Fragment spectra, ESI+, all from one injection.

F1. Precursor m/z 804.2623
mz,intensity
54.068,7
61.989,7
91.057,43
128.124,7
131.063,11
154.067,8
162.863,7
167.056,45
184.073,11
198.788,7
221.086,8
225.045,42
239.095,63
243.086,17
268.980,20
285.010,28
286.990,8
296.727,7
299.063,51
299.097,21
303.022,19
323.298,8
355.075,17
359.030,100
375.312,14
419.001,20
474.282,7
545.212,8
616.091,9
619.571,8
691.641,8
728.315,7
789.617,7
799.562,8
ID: Likely siloxane background ion. Elutes at 23.5 min.

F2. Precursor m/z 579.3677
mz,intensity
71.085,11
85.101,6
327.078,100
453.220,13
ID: Low-mass fragments fit 85.101 C6H13+, 71.085 C5H11+. Elutes at 23.9 min.

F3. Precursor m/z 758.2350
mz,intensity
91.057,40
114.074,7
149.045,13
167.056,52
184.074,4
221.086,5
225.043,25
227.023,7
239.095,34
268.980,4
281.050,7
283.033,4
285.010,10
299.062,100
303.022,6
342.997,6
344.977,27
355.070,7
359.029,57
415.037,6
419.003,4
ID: Likely siloxane background ion. Elutes at 24.1 min.

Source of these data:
Source given for the study: environmental samples
MS platform: Q Exactive
Preparation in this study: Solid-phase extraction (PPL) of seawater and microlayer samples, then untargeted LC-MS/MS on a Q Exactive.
Setting: seaspray mesocosm
Material: total organic matter
Extract: solid-phase extraction (PPL)
Study: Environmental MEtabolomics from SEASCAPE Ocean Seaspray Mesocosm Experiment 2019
